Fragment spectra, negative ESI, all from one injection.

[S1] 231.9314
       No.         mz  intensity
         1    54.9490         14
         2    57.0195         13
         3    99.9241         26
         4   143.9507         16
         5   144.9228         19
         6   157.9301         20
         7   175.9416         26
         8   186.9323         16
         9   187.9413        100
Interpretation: Reads as inorganic or metal-containing ion. The spectrum may be mixed. RT = 754 s Collision energy 21.5.

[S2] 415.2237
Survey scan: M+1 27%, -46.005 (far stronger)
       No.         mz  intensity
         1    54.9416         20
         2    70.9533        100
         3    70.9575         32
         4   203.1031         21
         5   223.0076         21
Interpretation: Tentative composition C23H31N2O5-. Another ion of the same compound would help confirm this. Some main peaks are unassigned, so the spectrum may be mixed. RT = 754 s Collision energy 21.5.

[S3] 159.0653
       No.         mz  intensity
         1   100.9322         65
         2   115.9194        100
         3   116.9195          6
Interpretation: Reads as inorganic or metal-containing ion. The spectrum may be mixed. RT = 754 s Collision energy 21.5.

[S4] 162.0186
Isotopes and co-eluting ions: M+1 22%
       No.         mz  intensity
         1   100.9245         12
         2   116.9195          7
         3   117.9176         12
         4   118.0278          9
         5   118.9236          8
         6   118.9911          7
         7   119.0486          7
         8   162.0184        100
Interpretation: Reads as inorganic or metal-containing ion. RT = 755 s Collision energy 21.5.

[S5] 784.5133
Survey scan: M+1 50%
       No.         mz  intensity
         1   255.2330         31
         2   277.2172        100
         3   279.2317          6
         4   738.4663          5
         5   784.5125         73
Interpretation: Likely the lipid PS 36:3 (C42H76NO10P, [M-H]-). RT = 755 s Collision energy 21.5.
Assigned peaks: 255.2330: C16H31O2-; 277.2172: C18H29O2-; 784.5125: C42H75NO10P- (precursor)

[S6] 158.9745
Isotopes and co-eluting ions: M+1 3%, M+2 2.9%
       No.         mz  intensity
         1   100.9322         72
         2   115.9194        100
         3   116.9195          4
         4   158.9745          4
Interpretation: Reads as inorganic or metal-containing ion. RT = 755 s Collision energy 21.5.

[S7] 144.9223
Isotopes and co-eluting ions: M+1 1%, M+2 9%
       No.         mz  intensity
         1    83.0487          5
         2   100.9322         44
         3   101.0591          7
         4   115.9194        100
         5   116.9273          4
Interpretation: Reads as inorganic or metal-containing ion. RT = 755 s Collision energy 21.5.

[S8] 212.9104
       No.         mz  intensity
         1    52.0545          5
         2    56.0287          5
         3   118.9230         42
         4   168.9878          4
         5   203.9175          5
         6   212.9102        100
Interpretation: Reads as inorganic or metal-containing ion. RT = 755 s Collision energy 21.5.

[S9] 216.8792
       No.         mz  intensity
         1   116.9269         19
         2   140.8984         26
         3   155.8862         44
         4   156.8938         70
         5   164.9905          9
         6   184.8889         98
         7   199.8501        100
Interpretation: Reads as inorganic or metal-containing ion. The spectrum may be mixed. RT = 756 s Collision energy 21.5.

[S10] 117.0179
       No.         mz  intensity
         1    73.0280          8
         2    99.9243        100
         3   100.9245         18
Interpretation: Reads as inorganic or metal-containing ion. The spectrum may be mixed. RT = 756 s Collision energy 21.5.

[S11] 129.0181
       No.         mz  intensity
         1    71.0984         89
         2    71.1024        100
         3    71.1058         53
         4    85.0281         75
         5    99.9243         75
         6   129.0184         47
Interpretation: Reads as inorganic or metal-containing ion. A better scan would help confirm this. The spectrum may be mixed. RT = 756 s Collision energy 21.5.

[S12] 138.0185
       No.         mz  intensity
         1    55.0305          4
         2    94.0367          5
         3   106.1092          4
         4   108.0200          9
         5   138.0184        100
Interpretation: Reads as inorganic or metal-containing ion. A better scan would help confirm this. RT = 757 s Collision energy 21.5.

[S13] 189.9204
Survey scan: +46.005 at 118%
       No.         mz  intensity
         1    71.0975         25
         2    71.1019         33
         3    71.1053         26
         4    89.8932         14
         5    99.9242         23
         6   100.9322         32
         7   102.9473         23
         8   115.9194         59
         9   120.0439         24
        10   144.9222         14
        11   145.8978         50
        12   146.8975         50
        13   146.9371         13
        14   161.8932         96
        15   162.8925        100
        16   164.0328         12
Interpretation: Reads as inorganic or metal-containing ion. RT = 757 s Collision energy 21.5.

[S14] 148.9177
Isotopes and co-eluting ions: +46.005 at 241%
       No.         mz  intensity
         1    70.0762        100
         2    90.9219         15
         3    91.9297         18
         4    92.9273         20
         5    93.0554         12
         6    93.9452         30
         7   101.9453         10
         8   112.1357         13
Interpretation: Reads as inorganic or metal-containing ion. A better scan would help confirm this. RT = 757 s Collision energy 21.5.

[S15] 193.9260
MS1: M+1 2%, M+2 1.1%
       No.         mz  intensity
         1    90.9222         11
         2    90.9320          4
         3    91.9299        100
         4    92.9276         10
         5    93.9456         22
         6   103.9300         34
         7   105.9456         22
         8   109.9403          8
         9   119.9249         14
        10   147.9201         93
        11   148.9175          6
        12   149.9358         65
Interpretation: Reads as inorganic or metal-containing ion. RT = 758 s Collision energy 21.5.

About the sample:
Sample origin: Solanum lycopersicum
Instrument: Thermo Q Exactive Plus Orbitrap
Preparation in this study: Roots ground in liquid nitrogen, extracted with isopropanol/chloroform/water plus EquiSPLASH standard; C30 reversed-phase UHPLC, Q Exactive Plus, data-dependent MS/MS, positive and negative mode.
Strain: Moneymaker
Extract: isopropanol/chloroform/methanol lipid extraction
Treatment: hypoxia (48 h waterlogging)
Material: roots
Method: C30 reversed phase, negative mode
Data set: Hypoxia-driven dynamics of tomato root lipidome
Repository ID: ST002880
